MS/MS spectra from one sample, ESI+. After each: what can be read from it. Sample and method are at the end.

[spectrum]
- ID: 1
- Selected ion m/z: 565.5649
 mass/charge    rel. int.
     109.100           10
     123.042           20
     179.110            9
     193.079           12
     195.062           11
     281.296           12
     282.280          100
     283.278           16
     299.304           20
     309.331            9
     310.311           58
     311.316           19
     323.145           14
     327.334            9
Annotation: Ion formula probably C36H73N2O2+. This spectrum alone may not be enough to confirm it. Elutes at 10.5 min.

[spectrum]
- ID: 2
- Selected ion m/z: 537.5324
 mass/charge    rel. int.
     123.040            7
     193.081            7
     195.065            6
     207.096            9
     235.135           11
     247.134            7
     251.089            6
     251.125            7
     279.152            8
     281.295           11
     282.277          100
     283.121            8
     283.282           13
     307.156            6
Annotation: C34H69N2O2+; most likely C34H68N2O2 as [M+H]+. No structure assigned. This scan alone may not settle the call. Elutes at 10.5 min.
Possible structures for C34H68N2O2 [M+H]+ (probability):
N-[2-(hexadecanoylamino)ethyl]hexadecanamide, CCCCCCCCCCCCCCCC(=O)NCCNC(=O)CCCCCCCCCCCCCCC: 25%
2-hexyl-N-[2-(2-hexyldecanoylamino)ethyl]decanamide, CCCCCCCCC(CCCCCC)C(=O)NCCNC(=O)C(CCCCCC)CCCCCCCC: 3%
none of these: 72%
Assigned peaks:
281.295 C18H37N2+
282.277 C18H36NO+

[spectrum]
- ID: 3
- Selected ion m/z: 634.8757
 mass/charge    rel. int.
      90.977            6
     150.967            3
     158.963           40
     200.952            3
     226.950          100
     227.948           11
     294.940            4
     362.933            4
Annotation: Likely inorganic or metal-containing ion. Elutes at 13.2 min.

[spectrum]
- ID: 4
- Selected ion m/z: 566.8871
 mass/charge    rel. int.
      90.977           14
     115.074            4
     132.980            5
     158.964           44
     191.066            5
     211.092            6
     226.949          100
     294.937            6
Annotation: Likely inorganic or metal-containing ion. Elutes at 13.2 min.

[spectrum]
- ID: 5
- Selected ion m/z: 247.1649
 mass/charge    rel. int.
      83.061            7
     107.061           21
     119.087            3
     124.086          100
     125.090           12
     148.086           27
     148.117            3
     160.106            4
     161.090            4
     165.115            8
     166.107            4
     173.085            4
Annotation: Ion formula probably C12H19N6+. This scan alone may not settle the call. Elutes at 13.3 min.
Assigned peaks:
124.086 C6H10N3+
148.086 C8H10N3+
166.107 C7H12N5+

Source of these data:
Acquired on: maXis
Method: LC-MS maXis
Run type: blank
Project: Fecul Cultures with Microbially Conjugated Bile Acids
